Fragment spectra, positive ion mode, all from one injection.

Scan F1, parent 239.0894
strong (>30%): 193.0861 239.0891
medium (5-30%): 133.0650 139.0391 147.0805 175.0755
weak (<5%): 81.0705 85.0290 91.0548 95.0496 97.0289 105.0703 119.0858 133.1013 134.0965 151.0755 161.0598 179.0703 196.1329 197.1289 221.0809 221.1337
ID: Best ion formula, uncertain: C10H16NaO5+. Another ion of the same compound would help confirm this. RT = 228 s

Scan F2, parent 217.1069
strong (>30%): 111.0444 [C6H7O2+] 155.0703 [C8H11O3+ (C2H6O2 lost)] 173.0808 [C8H13O4+ (C2H4O lost)] 217.1069 [C10H17O5+ precursor]
medium (5-30%): 79.0549 [C6H7+] 81.0705 [C6H9+] 83.0497 [C5H7O+] 89.0602 [C4H9O2+] 93.0704 [C7H9+] 95.0860 [C7H11+] 97.1016 [C7H13+] 101.0601 [C5H9O2+] 113.0964 [C7H13O+] 121.1014 [C9H13+ (CH4O5 lost)] 125.0963 [C8H13O+ (C2H4O4 lost)] 129.0547 [C6H9O3+ (C4H8O2 lost)] 139.1118 [C9H15O+ (CH2O4 lost)] 157.1222 199.0963 [C10H15O4+ (H2O lost)]
weak (<5%): 83.0861 [C6H11+] 107.0859 [C8H11+] 127.0754 [C7H11O2+ (C3H6O3 lost)]
ID: [M+H]+ of C10H16O5; best candidate, uncertain: Lactone G (AA-DEG), O=C1CCCCC(=O)OCCOCCO1. (p = 0.59). RT = 230 s.
Ranked candidates for C10H16O5 [M+H]+: Lactone G (AA-DEG), O=C1CCCCC(=O)OCCOCCO1, p=0.59 | something else, p=0.41

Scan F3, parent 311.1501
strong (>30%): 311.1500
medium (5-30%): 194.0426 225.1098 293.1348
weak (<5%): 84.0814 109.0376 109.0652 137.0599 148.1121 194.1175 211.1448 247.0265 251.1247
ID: Low-mass fragments fit 148.1121 C10H14N+, 109.0652 C7H9O+. No formula scored well. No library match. RT = 230 s

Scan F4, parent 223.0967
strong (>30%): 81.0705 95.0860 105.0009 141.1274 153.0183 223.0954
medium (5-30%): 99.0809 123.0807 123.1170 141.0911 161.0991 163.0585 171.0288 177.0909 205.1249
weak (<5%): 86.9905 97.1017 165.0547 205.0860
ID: Low-mass fragments fit 141.0911 C8H13O2+, 123.0807 C8H11O+, 99.0809 C6H11O+, 95.0860 C7H11+, 81.0705 C6H9+. No formula scored well. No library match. RT = 232 s

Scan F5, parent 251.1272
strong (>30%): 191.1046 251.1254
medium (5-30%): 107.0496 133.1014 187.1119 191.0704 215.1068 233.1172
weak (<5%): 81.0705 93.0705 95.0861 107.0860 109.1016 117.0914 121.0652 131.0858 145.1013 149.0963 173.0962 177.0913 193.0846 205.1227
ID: Losses from the precursor: H2O to 233.1172, 2 H2O to 215.1068, CH2O2 + H2O to 187.1119. Low-mass fragments fit 149.0963 C10H13O+, 145.1013 C11H13+, 133.1014 C10H13+, 131.0858 C10H11+, 121.0652 C8H9O+, 117.0914 C6H13O2+, 109.1016 C8H13+, 107.0860 C8H11+, 107.0496 C7H7O+, 95.0861 C7H11+, 93.0705 C7H9+, 81.0705 C6H9+. No formula scored well. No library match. RT = 234 s

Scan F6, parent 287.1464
strong (>30%): 287.1464 [C12H24NaO6+ precursor]
medium (5-30%): 100.0762 215.1255 [C9H20NaO4+ (C3H4O2 lost)]
weak (<5%): 81.0706 [C6H9+] 93.0704 [C7H9+] 97.0654 [C6H9O+] 107.0861 [C8H11+] 121.1015 [C9H13+] 125.0964 [C8H13O+] 131.0857 [C10H11+] 149.0963 [C10H13O+] 170.1177 187.1118 191.1064 [C12H15O2+ (H9NaO4 lost)] 205.1223 209.1165 220.0646 233.1167 246.0442 251.1268 264.0543 269.1497
ID: Best ion formula, uncertain: C12H24NaO6+. This scan alone may not settle the call. (p = 0.78). RT = 236 s

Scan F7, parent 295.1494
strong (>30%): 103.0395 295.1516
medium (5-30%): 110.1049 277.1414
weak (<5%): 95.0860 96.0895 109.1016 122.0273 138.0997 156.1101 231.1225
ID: Low-mass fragments fit 109.1016 C8H13+, 103.0395 C4H7O3+, 95.0860 C7H11+. No formula scored well. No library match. RT = 236 s

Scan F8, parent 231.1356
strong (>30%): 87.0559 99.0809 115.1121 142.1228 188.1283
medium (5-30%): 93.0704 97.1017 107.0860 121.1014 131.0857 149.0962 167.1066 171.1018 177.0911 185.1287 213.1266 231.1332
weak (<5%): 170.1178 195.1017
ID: Best ion formula, uncertain: C11H15N6+. This scan alone may not settle the call. Some main peaks are unassigned, so the spectrum may be mixed. RT = 239 s

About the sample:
Organism or sample type: Mus musculus
Instrument: Q Exactive
Study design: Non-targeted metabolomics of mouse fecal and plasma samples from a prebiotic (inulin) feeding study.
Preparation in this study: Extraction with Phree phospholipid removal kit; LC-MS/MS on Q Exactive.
Treatment: inulin prebiotic
Extract: Phree phospholipid removal kit
Dataset: Plasma and Fecal Samples
Keywords: metabolomics, plasma
